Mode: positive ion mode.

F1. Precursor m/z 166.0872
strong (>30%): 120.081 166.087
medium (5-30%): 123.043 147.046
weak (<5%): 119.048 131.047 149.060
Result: [M+H]+ of C9H11NO2, probably Phenylalanine, NC(Cc1ccccc1)C(=O)O. Class: Carboxylic acids and derivatives. Confidence 0.89. Retention 26 s.
Annotated peaks: 119.048 = C8H7O+ loss of CH5NO; 120.081 = C8H10N+ phenylalanine immonium; 123.043 = C7H7O2+ loss of C2H5N; 149.060 = C9H9O2+ loss of NH3; 166.087 = C9H12NO2+ precursor
Possible structures for C9H11NO2 [M+H]+ (probability): Phenylalanine, NC(Cc1ccccc1)C(=O)O, p=89%; something else, p=11%

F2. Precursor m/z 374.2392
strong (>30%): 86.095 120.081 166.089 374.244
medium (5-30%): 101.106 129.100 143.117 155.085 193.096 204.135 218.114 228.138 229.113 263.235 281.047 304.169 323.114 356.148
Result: By mass alone: 101.106 C5H13N2+, 86.095 C5H12N+. Commonly read as 86.095 (leucine or isoleucine immonium), though other structures fit. No confident formula. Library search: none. Retention 57 s.

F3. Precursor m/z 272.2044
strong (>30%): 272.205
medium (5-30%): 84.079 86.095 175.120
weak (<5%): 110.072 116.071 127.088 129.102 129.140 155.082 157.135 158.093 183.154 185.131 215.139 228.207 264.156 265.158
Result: By mass alone: 129.140 C7H17N2+. No confident formula. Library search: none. Retention 101 s.

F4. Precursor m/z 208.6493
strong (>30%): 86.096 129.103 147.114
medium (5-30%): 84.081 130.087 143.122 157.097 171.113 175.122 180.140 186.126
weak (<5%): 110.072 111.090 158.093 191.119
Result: No confident formula. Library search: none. Retention 106 s.

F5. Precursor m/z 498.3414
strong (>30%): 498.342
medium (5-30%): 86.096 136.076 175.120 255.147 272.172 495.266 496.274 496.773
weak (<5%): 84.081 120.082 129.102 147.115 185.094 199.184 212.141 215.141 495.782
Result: By mass alone: 86.096 C5H12N+, 84.081 C5H10N+. Commonly read as 86.096 (leucine or isoleucine immonium), 84.081 (lysine or pipecolate immonium), though other structures fit. No confident formula. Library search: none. Retention 120 s.

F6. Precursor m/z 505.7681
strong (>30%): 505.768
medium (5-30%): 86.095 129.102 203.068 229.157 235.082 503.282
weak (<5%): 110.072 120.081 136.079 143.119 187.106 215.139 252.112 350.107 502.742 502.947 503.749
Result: By mass alone: 120.081 C8H10N+. Commonly read as 120.081 (phenylalanine immonium), though other structures fit. No confident formula. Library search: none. Retention 136 s.

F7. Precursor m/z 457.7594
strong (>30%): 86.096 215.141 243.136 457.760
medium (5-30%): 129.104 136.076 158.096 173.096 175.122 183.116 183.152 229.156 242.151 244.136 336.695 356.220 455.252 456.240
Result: By mass alone: 129.104 C6H13N2O+, 86.096 C5H12N+. Commonly read as 86.096 (leucine or isoleucine immonium), though other structures fit. No confident formula. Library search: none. Retention 139 s.

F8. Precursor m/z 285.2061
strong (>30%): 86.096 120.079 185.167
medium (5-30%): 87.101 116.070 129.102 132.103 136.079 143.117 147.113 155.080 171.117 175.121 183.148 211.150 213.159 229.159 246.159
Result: By mass alone: 86.096 C5H12N+. Commonly read as 86.096 (leucine or isoleucine immonium), though other structures fit. No confident formula. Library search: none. Retention 144 s.

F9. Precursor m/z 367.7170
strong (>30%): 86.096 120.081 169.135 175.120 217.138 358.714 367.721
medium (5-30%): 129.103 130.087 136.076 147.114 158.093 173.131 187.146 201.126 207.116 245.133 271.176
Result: By mass alone: 86.096 C5H12N+. Commonly read as 86.096 (leucine or isoleucine immonium), though other structures fit. No confident formula. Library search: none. Retention 148 s.

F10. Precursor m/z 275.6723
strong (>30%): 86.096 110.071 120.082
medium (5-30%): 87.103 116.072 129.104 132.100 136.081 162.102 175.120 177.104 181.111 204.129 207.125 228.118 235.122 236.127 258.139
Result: No confident formula. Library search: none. Retention 148 s.

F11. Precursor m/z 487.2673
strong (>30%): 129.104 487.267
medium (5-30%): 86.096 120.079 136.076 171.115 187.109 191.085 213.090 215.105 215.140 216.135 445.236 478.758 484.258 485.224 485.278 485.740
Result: By mass alone: 86.096 C5H12N+. Commonly read as 86.096 (leucine or isoleucine immonium), though other structures fit. No confident formula. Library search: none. Retention 149 s.

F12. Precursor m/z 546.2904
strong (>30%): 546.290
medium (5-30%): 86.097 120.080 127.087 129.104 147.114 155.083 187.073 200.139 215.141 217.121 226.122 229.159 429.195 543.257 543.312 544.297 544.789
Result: Likely formula C27H39N5O7 ([M+H]+, ion C27H40N5O7+). Class: Polypeptides. This scan alone may not settle the call. Confidence 0.83. Retention 159 s.
Annotated peaks: 86.097 = C5H12N+; 120.080 = C8H10N+; 127.087 = C6H11N2O+; 129.104 = C6H13N2O+; 147.114 = C6H15N2O2+; 155.083 = C7H11N2O2+; 187.073 = C7H11N2O4+; 200.139 = C9H18N3O2+; 215.141 = C10H19N2O3+; 229.159 = C16H21O+; 546.290 = C27H40N5O7+ precursor

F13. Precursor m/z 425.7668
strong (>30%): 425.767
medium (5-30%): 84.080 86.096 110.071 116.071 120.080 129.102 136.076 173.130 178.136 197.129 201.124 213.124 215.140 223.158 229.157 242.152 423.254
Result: By mass alone: 116.071 C5H10NO2+, 86.096 C5H12N+, 84.080 C5H10N+. Commonly read as 86.096 (leucine or isoleucine immonium), 84.080 (lysine or pipecolate immonium), though other structures fit. No confident formula. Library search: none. Retention 161 s.

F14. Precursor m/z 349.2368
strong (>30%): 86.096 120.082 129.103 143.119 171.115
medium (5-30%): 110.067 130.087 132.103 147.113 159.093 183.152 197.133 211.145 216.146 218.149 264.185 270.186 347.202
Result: By mass alone: 120.082 C8H10N+, 86.096 C5H12N+. Commonly read as 120.082 (phenylalanine immonium), 86.096 (leucine or isoleucine immonium), though other structures fit. No confident formula. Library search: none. Retention 164 s.

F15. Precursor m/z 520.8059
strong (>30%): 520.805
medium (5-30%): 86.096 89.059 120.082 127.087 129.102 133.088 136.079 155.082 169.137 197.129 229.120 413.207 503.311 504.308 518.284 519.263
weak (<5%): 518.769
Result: By mass alone: 120.082 C8H10N+, 89.059 C4H9O2+, 86.096 C5H12N+. Commonly read as 120.082 (phenylalanine immonium), 89.059 (polyethylene glycol unit), 86.096 (leucine or isoleucine immonium), though other structures fit. No confident formula. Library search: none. Retention 175 s.

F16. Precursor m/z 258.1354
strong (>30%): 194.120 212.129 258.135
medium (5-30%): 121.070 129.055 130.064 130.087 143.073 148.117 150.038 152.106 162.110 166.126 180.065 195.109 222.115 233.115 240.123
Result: Best ion formula, uncertain: C12H20NO5+. Confidence 0.59. Retention 207 s.
Annotated peaks: 129.055 = C6H9O3+ loss of C6H11NO2; 130.064 = C9H8N+ loss of C3H12O5; 130.087 = C6H12NO2+ loss of C6H8O3; 180.065 = C9H10NO3+ loss of C3H10O2; 194.120 = C11H16NO2+ loss of CH2O2 + H2O; 212.129 = C11H18NO3+ loss of CH2O2; 222.115 = C12H16NO3+ loss of 2 H2O; 240.123 = C12H18NO4+ loss of H2O; 258.135 = C12H20NO5+ precursor

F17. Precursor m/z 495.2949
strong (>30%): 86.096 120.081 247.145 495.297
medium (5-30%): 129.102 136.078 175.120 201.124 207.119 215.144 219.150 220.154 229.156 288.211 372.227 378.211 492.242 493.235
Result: Best ion formula, uncertain: C23H44KN4O5+. This ion alone may not settle the call. Confidence 0.54. Retention 211 s.
Annotated peaks: 86.096 = C5H12N+; 120.081 = C8H10N+; 129.102 = C6H13N2O+; 136.078 = C8H10NO+; 175.120 = C6H15N4O2+; 201.124 = C9H17N2O3+; 207.119 = C16H15+; 215.144 = C15H19O+; 229.156 = C11H21N2O3+; 288.211 = C17H31KN+; 372.227 = C16H35KN3O4+ loss of C7H9NO; 495.297 = C23H44KN4O5+ precursor

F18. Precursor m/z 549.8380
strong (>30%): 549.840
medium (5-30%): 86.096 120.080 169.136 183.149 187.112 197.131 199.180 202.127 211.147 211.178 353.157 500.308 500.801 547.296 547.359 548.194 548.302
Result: By mass alone: 86.096 C5H12N+. Commonly read as 86.096 (leucine or isoleucine immonium), though other structures fit. No confident formula. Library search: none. Retention 258 s.

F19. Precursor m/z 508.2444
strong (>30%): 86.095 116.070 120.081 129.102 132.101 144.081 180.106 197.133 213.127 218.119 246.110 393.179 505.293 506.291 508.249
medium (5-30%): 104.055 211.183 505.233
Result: Best ion formula, uncertain: C28H34N3O6+. This scan alone may not settle the call. Confidence 0.78. Retention 258 s.
Annotated peaks: 86.095 = C5H12N+; 116.070 = C5H10NO2+; 120.081 = C8H10N+; 129.102 = C6H13N2O+; 132.101 = C6H14NO2+; 144.081 = C10H10N+; 197.133 = C15H17+; 211.183 = C12H23N2O+; 213.127 = C15H17O+; 218.119 = C13H16NO2+; 246.110 = C9H16N3O5+; 393.179 = C23H25N2O4+ loss of C5H9NO2; 508.249 = C28H34N3O6+ precursor

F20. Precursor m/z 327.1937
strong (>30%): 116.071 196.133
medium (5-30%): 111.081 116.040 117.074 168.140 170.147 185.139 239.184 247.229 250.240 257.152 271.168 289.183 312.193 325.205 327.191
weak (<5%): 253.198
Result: Best ion formula, uncertain: C16H27N2O5+. This scan alone may not settle the call. Confidence 0.61. Retention 288 s.
Annotated peaks: 111.081 = C7H11O+; 116.071 = C5H10NO2+; 168.140 = C10H18NO+ loss of C6H9NO4; 196.133 = C11H18NO2+ loss of C5H9NO3; 257.152 = C12H21N2O4+ loss of C4H6O; 271.168 = C13H23N2O4+ loss of C3H4O; 327.191 = C16H27N2O5+ precursor

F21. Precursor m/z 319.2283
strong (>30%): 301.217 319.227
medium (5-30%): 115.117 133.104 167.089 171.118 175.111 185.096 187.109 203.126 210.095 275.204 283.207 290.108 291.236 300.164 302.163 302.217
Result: The ion is C20H31O3+. Retention 300 s.

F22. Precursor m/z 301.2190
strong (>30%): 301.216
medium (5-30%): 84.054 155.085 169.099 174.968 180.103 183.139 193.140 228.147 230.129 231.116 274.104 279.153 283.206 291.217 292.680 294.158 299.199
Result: Best ion formula, uncertain: C20H29O2+. Possibly formed in the source. Some main peaks are unassigned, so the spectrum may be mixed. Retention 301 s.

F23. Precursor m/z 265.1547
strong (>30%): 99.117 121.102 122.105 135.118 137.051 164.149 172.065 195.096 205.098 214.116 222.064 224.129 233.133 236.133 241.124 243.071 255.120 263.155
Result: By mass alone: 135.118 C10H15+, 121.102 C9H13+, 99.117 C7H15+. No confident formula. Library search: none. Retention 304 s.

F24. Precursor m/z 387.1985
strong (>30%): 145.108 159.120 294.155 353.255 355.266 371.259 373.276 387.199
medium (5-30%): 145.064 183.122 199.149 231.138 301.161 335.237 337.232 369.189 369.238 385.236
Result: Precursor loses H2O to 369.189. No confident formula. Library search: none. Retention 305 s.

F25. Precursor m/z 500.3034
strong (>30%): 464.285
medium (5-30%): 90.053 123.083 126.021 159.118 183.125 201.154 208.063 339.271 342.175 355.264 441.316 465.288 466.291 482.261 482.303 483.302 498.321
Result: Tentatively Taurodeoxycholic acid, CC(CCC(=O)NCCS(=O)(=O)O)C1CCC2C3CCC4CC(O)CCC4(C)C3CC(O)C12C or a related isomer (C26H45NO6S, [M+H]+). Class: Steroids and steroid derivatives. Confidence 0.56. Retention 328 s.
Annotated peaks: 126.021 = C5H4NO3+; 159.118 = C12H15+; 342.175 = C17H28NO4S+ loss of C9H18O2; 355.264 = C24H35O2+ loss of C2H11NO4S; 464.285 = C26H42NO4S+ loss of 2 H2O
Possible structures for C26H45NO6S [M+H]+ (probability): Taurodeoxycholic acid, CC(CCC(=O)NCCS(=O)(=O)O)C1CCC2C3CCC4CC(O)CCC4(C)C3CC(O)C12C, p=24%; Taurochenodeoxycholic acid, CC(CCC(=O)NCCS(=O)(=O)O)C1CCC2C3C(O)CC4CC(O)CCC4(C)C3CCC12C, p=6%; CC(CCC(=O)NCCS(=O)(=O)O)C1CCC2C1C(C)CC1C2C(O)CC2CC(O)CCC21C, p=5%; CC(CCC(=O)NCCS(=O)(=O)O)C1CCC2C3C(O)CC4C(O)CCCC4(C)C3CCC12C, p=5%; something else, p=60%

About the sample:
Source: Mus musculus
Acquired on: maXis
Preparation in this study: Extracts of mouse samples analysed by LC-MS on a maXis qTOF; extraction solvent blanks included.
Model: MUP-uPA
Dataset: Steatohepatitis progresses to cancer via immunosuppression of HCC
Tags: HCC, NAFLD, NASH
Accession: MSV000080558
